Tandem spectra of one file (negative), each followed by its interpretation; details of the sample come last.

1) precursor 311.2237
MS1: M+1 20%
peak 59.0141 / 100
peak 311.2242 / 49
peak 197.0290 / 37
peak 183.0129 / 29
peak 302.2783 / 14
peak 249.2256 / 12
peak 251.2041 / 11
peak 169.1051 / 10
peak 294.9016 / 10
Ion formula C18H31O4-; adduct and structure open. A better scan would help confirm this. Retention 821 s. Collision energy 40.

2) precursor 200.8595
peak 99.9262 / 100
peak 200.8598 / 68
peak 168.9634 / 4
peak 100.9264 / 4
Likely inorganic or metal-containing ion. Estimated probability 0.80. Retention 824 s. Collision energy 40.

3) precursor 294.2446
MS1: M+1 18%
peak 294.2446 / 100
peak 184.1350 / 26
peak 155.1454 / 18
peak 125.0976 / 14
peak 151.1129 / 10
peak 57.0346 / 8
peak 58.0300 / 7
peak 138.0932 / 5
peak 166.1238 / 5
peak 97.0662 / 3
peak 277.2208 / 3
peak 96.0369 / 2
A weak lead: FA 18:2;O amide, C18H33NO2, [M-H]-. Estimated probability 0.62. Retention 824 s. Collision energy 40.
Peak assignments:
  57.0346 = C3H5O-
  58.0300 = C2H4NO-
  97.0662 = C6H9O-
  125.0976 = C8H13O-
  138.0932 = C8H12NO-
  151.1129 = C10H15O-
  155.1454 = C10H19O-
  166.1238 = C10H16NO-
  184.1350 = C10H18NO2-
  294.2446 = C18H32NO2- (precursor)

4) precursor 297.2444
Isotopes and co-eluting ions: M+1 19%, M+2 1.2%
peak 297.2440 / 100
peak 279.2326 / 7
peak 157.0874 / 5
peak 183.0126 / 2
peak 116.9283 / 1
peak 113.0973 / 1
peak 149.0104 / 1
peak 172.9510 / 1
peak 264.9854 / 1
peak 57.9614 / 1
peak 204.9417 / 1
Ion formula C18H33O3-; adduct and structure open. Retention 826 s. Collision energy 40.

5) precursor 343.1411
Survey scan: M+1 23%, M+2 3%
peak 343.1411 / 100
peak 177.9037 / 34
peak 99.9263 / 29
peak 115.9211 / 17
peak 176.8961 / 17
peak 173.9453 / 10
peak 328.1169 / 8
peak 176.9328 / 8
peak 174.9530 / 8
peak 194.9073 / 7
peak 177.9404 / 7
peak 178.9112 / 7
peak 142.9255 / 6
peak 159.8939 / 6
Likely metal adduct ion. Estimated probability 0.76. Retention 830 s. Collision energy 40.

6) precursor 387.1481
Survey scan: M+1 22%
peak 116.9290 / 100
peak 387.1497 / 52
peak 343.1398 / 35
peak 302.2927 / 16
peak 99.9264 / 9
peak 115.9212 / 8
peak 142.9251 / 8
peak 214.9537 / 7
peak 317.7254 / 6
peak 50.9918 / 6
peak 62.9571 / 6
Likely iron adduct ion: FeC17H31O6-. Estimated probability 0.52. Retention 831 s. Collision energy 40.

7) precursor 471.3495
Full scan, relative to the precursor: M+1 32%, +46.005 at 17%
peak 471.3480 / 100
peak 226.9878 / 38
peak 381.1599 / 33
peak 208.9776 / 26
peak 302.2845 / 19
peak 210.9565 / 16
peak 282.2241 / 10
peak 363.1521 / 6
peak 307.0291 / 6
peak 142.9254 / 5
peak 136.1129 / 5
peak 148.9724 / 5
Best ion formula, uncertain: C30H47O4-. Retention 835 s. Collision energy 40.

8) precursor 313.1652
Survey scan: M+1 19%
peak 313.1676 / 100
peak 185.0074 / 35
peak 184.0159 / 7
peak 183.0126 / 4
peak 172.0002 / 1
Best ion formula, uncertain: C17H27O3S-. What was isolated is the M+2 isotope of that ion. Retention 835 s. Collision energy 40.

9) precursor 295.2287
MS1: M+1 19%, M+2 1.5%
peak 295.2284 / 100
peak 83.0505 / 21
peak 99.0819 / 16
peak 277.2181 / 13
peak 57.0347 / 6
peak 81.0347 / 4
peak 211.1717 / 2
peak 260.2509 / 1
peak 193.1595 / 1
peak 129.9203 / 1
A weak lead: FA 18:2;O, C18H32O3, [M-H]-. Estimated probability 0.67. Retention 836 s. Collision energy 40.
Peak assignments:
  57.0347 = C3H5O-
  81.0347 = C5H5O-
  83.0505 = C5H7O-
  99.0819 = C6H11O-
  193.1595 = C13H21O-
  211.1717 = C13H23O2- loss of C5H8O
  277.2181 = C18H29O2- loss of H2O
  295.2284 = C18H31O3- (precursor)

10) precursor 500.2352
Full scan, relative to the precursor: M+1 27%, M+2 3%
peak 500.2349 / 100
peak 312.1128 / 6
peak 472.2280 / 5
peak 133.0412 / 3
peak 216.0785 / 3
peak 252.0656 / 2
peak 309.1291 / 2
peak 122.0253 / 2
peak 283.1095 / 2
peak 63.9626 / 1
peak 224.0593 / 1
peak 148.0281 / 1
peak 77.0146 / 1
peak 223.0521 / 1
Tentatively CCCCC(CC)CNS(=O)(=O)c1ccc(N=Nc2c(C)c(C#N)c(O)n(CCCC)c2=O)cc1 or a related isomer (C25H35N5O4S, [M-H]-). Class: Pyridines and derivatives. Estimated probability 0.51. Retention 838 s. Collision energy 40.
Peak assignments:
  77.0146 = C4HN2-
  122.0253 = C6H4NO2-
  133.0412 = C7H5N2O-
  148.0281 = C7H4N2O2-•
  252.0656 = C13H8N4O2-•
  283.1095 = C16H15N2O3-
  312.1128 = C17H16N2O4-•
  500.2349 = C25H34N5O4S- (precursor)
Ranked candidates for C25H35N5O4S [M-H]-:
  CCCCC(CC)CNS(=O)(=O)c1ccc(N=Nc2c(C)c(C#N)c(O)n(CCCC)c2=O)cc1 0.39
  none of these 0.61

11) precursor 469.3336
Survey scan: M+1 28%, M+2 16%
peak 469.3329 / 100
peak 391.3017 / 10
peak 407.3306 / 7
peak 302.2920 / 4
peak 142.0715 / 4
Ion formula C30H45O4-; adduct and structure open. Retention 845 s. Collision energy 40.

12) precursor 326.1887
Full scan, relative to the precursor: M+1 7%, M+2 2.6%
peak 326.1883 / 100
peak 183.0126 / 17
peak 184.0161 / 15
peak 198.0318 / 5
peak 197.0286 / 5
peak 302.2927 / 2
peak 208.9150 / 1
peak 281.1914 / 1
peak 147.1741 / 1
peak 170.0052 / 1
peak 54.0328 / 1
C18H29O3S-; most likely C18H30O3S as [M-H]-. No structure assigned. Class: Benzene and substituted derivatives. What was isolated is the M+1 isotope of that ion. Estimated probability 0.93. Retention 847 s. Collision energy 40.

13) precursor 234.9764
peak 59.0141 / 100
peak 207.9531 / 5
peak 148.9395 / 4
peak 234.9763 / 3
Formula candidates: C6H4ClN2O6- 0.10. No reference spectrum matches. Retention 850 s. Collision energy 40.

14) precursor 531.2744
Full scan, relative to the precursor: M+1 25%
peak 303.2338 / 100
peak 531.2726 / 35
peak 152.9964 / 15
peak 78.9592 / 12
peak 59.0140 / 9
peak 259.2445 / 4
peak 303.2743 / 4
A weak lead: LPG 20:4, C26H45O9P, [M-H]-. Estimated probability 0.56. Retention 852 s. Collision energy 40.
Peak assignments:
  59.0140 = C2H3O2-
  78.9592 = O3P-
  152.9964 = C3H6O5P-
  303.2338 = C20H31O2-
  531.2726 = C26H44O9P- (precursor)

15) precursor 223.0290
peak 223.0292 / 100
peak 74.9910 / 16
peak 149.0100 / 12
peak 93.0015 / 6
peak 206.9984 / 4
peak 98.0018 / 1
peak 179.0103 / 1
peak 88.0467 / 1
Formula candidates: C7H11O6S- 0.47. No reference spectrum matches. Retention 852 s. Collision energy 40.

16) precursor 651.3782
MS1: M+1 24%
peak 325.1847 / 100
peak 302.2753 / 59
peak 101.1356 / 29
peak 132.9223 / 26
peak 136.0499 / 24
Ion formula C36H59O6S2-; adduct and structure open. Another ion of the same compound would help confirm this. Much of the strong signal is not assigned to this ion. Retention 853 s. Collision energy 40.

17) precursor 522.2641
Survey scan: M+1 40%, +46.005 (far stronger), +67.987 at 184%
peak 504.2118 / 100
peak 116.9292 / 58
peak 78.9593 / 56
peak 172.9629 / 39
Best ion formula, uncertain: C27H41NO7P-. Another ion of the same compound would help confirm this. Much of the strong signal is not assigned to this ion. Retention 854 s. Collision energy 40.

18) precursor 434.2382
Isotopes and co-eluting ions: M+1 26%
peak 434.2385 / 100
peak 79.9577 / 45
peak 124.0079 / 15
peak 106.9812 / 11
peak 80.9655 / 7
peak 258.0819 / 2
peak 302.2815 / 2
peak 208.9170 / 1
A weak lead: FA 22:6 amide of taurine, C24H37NO4S, [M-H]-. Estimated probability 0.78. Retention 854 s. Collision energy 40.
Peak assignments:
  80.9655 = HO3S-
  106.9812 = C2H3O3S-
  124.0079 = C2H6NO3S-
  258.0819 = C11H16NO4S-
  434.2385 = C24H36NO4S- (precursor)

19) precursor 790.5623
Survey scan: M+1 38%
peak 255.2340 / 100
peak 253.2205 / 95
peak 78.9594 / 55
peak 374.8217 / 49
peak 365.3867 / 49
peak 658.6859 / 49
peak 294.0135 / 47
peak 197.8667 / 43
C42H81NO10P-; most likely C40H78NO8P as [M+CH3COO]-. No structure assigned. Much of the strong signal is not assigned to this ion. Retention 855 s. Collision energy 40.

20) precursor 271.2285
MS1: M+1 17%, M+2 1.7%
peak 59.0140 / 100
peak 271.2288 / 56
Ion formula C16H31O3-; adduct and structure open. Class: Fatty Acyls. A better scan would help confirm this. Estimated probability 0.98. Retention 855 s. Collision energy 40.
Peak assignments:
  59.0140 = C2H3O2-
  271.2288 = C16H31O3- (precursor)

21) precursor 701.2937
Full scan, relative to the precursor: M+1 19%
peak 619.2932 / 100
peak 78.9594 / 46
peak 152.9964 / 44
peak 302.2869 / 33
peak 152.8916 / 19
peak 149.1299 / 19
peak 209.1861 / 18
Formula candidates: C39H43ClFN4O5- 0.17. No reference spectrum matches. Retention 855 s. Collision energy 40.

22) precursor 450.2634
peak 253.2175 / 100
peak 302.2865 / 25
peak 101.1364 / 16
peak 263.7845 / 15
Likely the lipid LPE 16:1 (C21H42NO7P, [M-H]-). Estimated probability 0.81. Retention 855 s. Collision energy 40.
Peak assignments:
  253.2175 = C16H29O2-

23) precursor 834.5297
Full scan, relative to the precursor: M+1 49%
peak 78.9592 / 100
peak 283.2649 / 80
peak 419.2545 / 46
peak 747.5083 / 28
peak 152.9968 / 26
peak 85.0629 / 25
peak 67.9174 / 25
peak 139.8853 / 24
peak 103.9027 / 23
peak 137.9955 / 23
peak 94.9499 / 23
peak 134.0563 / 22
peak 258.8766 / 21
C46H77NO10P-; most likely C46H78NO10P as [M-H]-. No structure assigned. Retention 856 s. Collision energy 40.

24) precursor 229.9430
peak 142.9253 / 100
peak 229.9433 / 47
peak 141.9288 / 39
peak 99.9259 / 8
Likely inorganic or metal-containing ion. Estimated probability 0.80. The spectrum may be mixed. Retention 857 s. Collision energy 40.

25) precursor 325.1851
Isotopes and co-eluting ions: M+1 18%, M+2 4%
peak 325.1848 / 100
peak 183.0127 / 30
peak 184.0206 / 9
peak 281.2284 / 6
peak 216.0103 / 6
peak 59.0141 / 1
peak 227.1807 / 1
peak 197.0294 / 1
Tentatively 4-dodecan-2-ylbenzenesulfonic acid, CCCCCCCCCCC(C)c1ccc(S(=O)(=O)O)cc1 or a related isomer (C18H30O3S, [M-H]-). Estimated probability 0.51. Retention 858 s. Collision energy 40.
Peak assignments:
  59.0141 = C2H3O2-
  183.0127 = C8H7O3S-
  184.0206 = C8H8O3S-•
  325.1848 = C18H29O3S- (precursor)
Ranked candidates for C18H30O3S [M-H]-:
  4-dodecan-3-ylbenzenesulfonic acid, CCCCCCCCCC(CC)c1ccc(S(=O)(=O)O)cc1 0.10
  4-dodecan-2-ylbenzenesulfonic acid, CCCCCCCCCCC(C)c1ccc(S(=O)(=O)O)cc1 0.08
  4-dodecan-5-ylbenzenesulfonic acid, CCCCCCCC(CCCC)c1ccc(S(=O)(=O)O)cc1 0.04
  4-dodecan-4-ylbenzenesulfonic acid, CCCCCCCCC(CCC)c1ccc(S(=O)(=O)O)cc1 0.04
  4-dodecan-6-ylbenzenesulfonic acid, CCCCCCC(CCCCC)c1ccc(S(=O)(=O)O)cc1 0.03
  none of these 0.71

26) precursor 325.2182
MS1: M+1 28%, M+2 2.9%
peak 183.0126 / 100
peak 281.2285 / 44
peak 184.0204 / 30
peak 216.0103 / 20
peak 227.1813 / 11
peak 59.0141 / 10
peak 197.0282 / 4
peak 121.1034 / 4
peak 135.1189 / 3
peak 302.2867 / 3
Losses from the precursor: CO2 to 281.2285. Formula: undetermined. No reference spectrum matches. Retention 859 s. Collision energy 40.

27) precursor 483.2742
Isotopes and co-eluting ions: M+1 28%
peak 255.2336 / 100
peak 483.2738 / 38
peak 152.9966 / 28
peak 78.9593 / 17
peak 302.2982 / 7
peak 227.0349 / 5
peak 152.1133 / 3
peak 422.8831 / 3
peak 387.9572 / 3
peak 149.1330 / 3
A weak lead: LPG 16:0, C22H45O9P, [M-H]-. Estimated probability 0.63. Retention 864 s. Collision energy 40.
Peak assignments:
  78.9593 = O3P-
  152.9966 = C3H6O5P-
  255.2336 = C16H31O2-
  483.2738 = C22H44O9P- (precursor)

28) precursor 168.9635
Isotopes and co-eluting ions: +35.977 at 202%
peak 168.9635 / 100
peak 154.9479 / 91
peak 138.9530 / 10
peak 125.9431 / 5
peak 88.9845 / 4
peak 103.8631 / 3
Likely inorganic or metal-containing ion. Estimated probability 0.65. Retention 866 s. Collision energy 40.

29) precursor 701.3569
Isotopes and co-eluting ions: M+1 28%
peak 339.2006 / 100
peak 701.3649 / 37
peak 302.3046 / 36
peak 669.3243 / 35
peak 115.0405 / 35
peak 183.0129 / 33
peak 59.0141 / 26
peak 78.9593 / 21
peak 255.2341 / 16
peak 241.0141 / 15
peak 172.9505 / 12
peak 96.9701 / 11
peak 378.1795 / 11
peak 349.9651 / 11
Formula: undetermined. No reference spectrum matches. Retention 866 s. Collision energy 40.

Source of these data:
Organism: Mus musculus
Acquired on: Thermo Q Exactive HF hybrid Orbitrap
Material: anterior cingulate cortex
Genotype: Shank3b knockout
Sample: chromatography: Reversed phase; Thermo Hypersil GOLD aQ (100 x 2.1mm,1.9um); treatment: KO; sample source: Anterior Cingulate Cortex
Dataset: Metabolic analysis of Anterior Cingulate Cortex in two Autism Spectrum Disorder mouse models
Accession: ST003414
